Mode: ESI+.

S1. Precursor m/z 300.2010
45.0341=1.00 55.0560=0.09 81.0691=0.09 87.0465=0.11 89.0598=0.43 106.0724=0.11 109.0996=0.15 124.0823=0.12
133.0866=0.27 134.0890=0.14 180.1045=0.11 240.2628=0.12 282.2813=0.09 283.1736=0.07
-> Likely Hexaethylene glycol, OCCOCCOCCOCCOCCOCCO (C12H26O7, [M+NH4]+).
Peaks:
283.1736 C12H27O7+ (NH3 lost)
133.0866 C6H13O3+ (C6H17NO4 lost)
109.0996 C8H13+ (C4H17NO7 lost)
89.0598 C4H9O2+
81.0691 C6H9+
45.0341 C2H5O+
Chance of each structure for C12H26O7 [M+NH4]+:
Hexaethylene glycol, OCCOCCOCCOCCOCCOCCO 0.83
not listed 0.17

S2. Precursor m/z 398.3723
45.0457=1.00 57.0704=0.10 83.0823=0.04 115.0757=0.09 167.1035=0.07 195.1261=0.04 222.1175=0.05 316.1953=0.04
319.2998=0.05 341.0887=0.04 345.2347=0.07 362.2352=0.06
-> Candidate ion formulas, none certain: C23H48N3O2+ (score 0.40, explains 63%). Fragments with one fitting formula: 57.0704 C4H9+.

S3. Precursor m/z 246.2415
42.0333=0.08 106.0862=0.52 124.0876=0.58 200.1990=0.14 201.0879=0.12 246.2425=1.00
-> Best ion formula, uncertain: C14H32NO2+.
Peaks:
246.2425 precursor
200.1990 C12H26NO+ (C2H6O lost)
106.0862 C4H12NO2+ (C10H20 lost)
42.0333 C2H4N+
Chance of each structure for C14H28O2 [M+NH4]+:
Myristic acid, CCCCCCCCCCCCCC(=O)O 0.30
not listed 0.70

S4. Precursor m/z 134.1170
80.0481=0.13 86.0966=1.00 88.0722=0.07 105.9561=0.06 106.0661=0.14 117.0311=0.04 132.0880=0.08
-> Candidate ion formulas, none certain: C6H16NO2+ (score 0.09, explains 34%). Fragments with one fitting formula: 86.0966 C5H12N+. Possible markers: 86.0966 (leucine or isoleucine immonium).

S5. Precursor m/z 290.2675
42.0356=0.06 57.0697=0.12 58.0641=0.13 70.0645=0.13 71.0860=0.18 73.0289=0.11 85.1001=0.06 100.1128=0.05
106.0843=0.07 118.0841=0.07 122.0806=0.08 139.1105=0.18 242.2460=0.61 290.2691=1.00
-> Best ion formula, uncertain: C16H36NO3+.
Peaks:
290.2691 precursor
242.2460 C15H32NO+ (CH4O2 lost)
139.1105 C9H15O+ (C7H21NO2 lost)
122.0806 C4H12NO3+ (C12H24 lost)
100.1128 C6H14N+ (C10H22O3 lost)
85.1001 C6H13+
73.0289 C3H5O2+
71.0860 C5H11+
70.0645 C4H8N+
58.0641 C3H8N+
57.0697 C4H9+

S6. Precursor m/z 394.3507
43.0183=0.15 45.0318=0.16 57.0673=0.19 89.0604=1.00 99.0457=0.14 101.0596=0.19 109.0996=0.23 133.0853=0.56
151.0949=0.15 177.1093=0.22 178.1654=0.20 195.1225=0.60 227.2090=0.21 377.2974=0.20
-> Likely formula C21H44O5 ([M+NH4]+, ion C21H48NO5+). Class: Organooxygen compounds. A better scan would help confirm this.
Peaks:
195.1225 C8H19O5+ (C13H29N lost)
151.0949 C6H15O4+
109.0996 C8H13+
101.0596 C5H9O2+
45.0318 C2H5O+
43.0183 C2H3O+
Chance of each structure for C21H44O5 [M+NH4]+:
2-[2-[2-(2-tridecoxyethoxy)ethoxy]ethoxy]ethanol, CCCCCCCCCCCCCOCCOCCOCCOCCO 0.42
not listed 0.58

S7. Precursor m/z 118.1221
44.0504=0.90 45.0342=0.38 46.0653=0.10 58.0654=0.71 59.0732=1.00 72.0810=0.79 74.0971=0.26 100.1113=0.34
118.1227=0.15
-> Likely N,N-Diethylethanolamine, CCN(CC)CCO (C6H15NO, [M+H]+). Class: Organonitrogen compounds.
Peaks:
118.1227 precursor
100.1113 C6H14N+ (H2O lost)
74.0971 C4H12N+ (C2H4O lost)
72.0810 C4H10N+ (C2H6O lost)
58.0654 C3H8N+ (C3H8O lost)
46.0653 C2H8N+ (C4H8O lost)
45.0342 C2H5O+ (C4H11N lost)
44.0504 C2H6N+ (C4H10O lost)
Chance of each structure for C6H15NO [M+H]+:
N,N-Diethylethanolamine, CCN(CC)CCO 0.80
not listed 0.20

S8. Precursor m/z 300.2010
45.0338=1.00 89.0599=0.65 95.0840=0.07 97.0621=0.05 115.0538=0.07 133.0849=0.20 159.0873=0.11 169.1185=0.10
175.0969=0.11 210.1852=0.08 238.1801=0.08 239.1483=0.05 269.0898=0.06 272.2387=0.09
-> Likely Hexaethylene glycol, OCCOCCOCCOCCOCCOCCO (C12H26O7, [M+NH4]+).
Peaks:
239.1483 C10H23O6+ (C2H7NO lost)
133.0849 C6H13O3+ (C6H17NO4 lost)
115.0538 C9H7+ (C3H23NO7 lost)
95.0840 C7H11+
89.0599 C4H9O2+
45.0338 C2H5O+
Chance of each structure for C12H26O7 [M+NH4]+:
Hexaethylene glycol, OCCOCCOCCOCCOCCOCCO 0.87
not listed 0.13

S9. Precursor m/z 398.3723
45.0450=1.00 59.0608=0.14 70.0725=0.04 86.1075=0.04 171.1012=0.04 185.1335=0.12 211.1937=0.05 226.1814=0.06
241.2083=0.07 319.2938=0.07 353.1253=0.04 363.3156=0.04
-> Candidate ion formulas, none certain: C23H48N3O2+ (score 0.36, explains 63%). Fragments with one fitting formula: 59.0608 C2H7N2+.

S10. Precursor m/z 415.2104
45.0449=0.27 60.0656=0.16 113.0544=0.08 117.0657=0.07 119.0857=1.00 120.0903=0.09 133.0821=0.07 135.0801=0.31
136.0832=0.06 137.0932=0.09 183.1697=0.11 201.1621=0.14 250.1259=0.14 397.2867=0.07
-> Likely formula C24H30O6 ([M+H]+, ion C24H31O6+).
Peaks:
201.1621 C15H21+
135.0801 C9H11O+
119.0857 C9H11+

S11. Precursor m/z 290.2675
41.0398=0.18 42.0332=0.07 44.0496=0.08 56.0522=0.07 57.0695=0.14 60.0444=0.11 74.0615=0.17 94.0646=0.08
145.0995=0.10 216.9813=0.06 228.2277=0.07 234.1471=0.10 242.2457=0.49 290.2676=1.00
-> Best ion formula, uncertain: C16H36NO3+.
Peaks:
290.2676 precursor
242.2457 C15H32NO+ (CH4O2 lost)
94.0646 C6H8N+ (C10H28O3 lost)
74.0615 C3H8NO+
60.0444 C2H6NO+
57.0695 C4H9+
44.0496 C2H6N+
42.0332 C2H4N+
41.0398 C3H5+

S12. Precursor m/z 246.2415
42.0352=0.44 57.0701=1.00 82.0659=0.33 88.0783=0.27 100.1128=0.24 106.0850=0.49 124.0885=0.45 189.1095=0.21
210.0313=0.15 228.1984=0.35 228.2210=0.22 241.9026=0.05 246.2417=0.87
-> Likely formula C14H31NO2 ([M+H]+, ion C14H32NO2+).
Peaks:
246.2417 precursor
106.0850 C4H12NO2+ (C10H20 lost)
100.1128 C6H14N+ (C8H18O2 lost)
82.0659 C5H8N+ (C9H24O2 lost)
57.0701 C4H9+ (C10H23NO2 lost)
42.0352 C2H4N+
Chance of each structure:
2-[decyl(2-hydroxyethyl)amino]ethanol, CCCCCCCCCCN(CCO)CCO as [M+H]+ 0.24
Myristic acid, CCCCCCCCCCCCCC(=O)O as [M+NH4]+ 0.10
not listed 0.66

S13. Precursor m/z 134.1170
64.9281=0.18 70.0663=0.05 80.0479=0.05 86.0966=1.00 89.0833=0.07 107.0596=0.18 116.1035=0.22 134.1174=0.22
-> Likely formula C6H15NO2 ([M+H]+, ion C6H16NO2+).
Peaks:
134.1174 precursor
86.0966 C5H12N+ (CH4O2 lost)
70.0663 C4H8N+ (C2H8O2 lost)

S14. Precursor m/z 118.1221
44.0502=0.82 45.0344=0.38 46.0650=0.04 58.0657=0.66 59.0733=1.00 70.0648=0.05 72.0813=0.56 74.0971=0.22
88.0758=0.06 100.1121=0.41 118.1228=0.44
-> Likely N,N-Diethylethanolamine, CCN(CC)CCO (C6H15NO, [M+H]+). Class: Organonitrogen compounds.
Peaks:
118.1228 precursor
100.1121 C6H14N+ (H2O lost)
88.0758 C4H10NO+ (C2H6 lost)
74.0971 C4H12N+ (C2H4O lost)
72.0813 C4H10N+ (C2H6O lost)
70.0648 C4H8N+ (C2H8O lost)
58.0657 C3H8N+ (C3H8O lost)
46.0650 C2H8N+ (C4H8O lost)
45.0344 C2H5O+ (C4H11N lost)
44.0502 C2H6N+ (C4H10O lost)
Chance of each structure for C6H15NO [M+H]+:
N,N-Diethylethanolamine, CCN(CC)CCO 0.80
not listed 0.20

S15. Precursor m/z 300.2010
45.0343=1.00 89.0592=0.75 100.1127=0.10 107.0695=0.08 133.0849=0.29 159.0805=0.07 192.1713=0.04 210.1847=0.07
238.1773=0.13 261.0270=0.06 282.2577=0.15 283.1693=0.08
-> Likely Hexaethylene glycol, OCCOCCOCCOCCOCCOCCO (C12H26O7, [M+NH4]+).
Peaks:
159.0805 C11H11O+ (CH19NO6 lost)
133.0849 C6H13O3+ (C6H17NO4 lost)
107.0695 C4H11O3+ (C8H19NO4 lost)
89.0592 C4H9O2+
45.0343 C2H5O+
Chance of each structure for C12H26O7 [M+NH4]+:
Hexaethylene glycol, OCCOCCOCCOCCOCCOCCO 0.88
not listed 0.12

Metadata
Species: Homo sapiens
MS platform: 6545 Q-TOF LC/MS
Study: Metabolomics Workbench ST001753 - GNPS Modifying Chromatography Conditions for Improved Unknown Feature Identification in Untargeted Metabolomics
